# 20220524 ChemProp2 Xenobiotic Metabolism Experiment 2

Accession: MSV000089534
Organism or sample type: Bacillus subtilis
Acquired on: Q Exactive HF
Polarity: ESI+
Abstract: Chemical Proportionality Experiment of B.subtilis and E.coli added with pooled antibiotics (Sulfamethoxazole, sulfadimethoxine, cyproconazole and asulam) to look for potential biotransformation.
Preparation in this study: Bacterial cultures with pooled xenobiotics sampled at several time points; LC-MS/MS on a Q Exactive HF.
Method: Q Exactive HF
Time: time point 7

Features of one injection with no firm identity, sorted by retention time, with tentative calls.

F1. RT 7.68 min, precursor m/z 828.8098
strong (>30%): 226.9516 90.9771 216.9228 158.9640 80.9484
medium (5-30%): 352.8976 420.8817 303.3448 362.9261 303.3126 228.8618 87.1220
Probably not a sample metabolite as such: salt cluster ion, C11H11O22ClNa13+.

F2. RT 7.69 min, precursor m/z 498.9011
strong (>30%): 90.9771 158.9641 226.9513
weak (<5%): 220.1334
Probably not a sample metabolite as such: salt cluster ion, C7H3O10F6Na6+.

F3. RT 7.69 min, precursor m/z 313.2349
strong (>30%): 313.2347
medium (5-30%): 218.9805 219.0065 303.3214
Ion formula C16H34NaO4+; adduct and structure open. Another ion of the same compound would help confirm this.

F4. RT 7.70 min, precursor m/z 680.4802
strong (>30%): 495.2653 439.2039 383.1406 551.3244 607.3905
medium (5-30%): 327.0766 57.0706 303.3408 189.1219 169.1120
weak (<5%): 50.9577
Likely Tris(2,4-di-tert-butylphenyl)phosphate, CC(C)(C)c1ccc(OP(=O)(Oc2ccc(C(C)(C)C)cc2C(C)(C)C)Oc2ccc(C(C)(C)C)cc2C(C)(C)C)c(C(C)(C)C)c1 (C42H63O4P, [M+NH4]+).
Peak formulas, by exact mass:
  m/z 57.0706 C4H9+ (piece *C(C)(C)C)
  m/z 383.1406 C22H24O4P+
  m/z 439.2039 C26H32O4P+
  m/z 495.2653 C30H40O4P+
  m/z 607.3905 C38H56O4P+ (loss of C4H11N)
Structure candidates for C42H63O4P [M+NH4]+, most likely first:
  Tris(2,4-di-tert-butylphenyl)phosphate, CC(C)(C)c1ccc(OP(=O)(Oc2ccc(C(C)(C)C)cc2C(C)(C)C)Oc2ccc(C(C)(C)C)cc2C(C)(C)C)c(C(C)(C)C)c1: 82%
  none of these: 18%

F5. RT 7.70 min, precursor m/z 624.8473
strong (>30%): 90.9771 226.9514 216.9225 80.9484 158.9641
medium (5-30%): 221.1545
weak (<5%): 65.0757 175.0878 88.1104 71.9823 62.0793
Reads as inorganic or metal-containing ion.

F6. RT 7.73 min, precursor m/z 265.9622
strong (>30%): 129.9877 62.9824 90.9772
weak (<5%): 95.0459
Reads as inorganic or metal-containing ion.

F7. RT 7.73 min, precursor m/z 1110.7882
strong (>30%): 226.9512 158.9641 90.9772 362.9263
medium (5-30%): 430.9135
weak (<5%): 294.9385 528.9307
Probably not a sample metabolite as such: salt cluster ion, C16H12O28F6Na15+.

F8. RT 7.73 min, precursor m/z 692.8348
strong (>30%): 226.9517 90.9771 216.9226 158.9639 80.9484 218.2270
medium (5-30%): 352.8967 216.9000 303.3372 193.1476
Reads as inorganic or metal-containing ion.
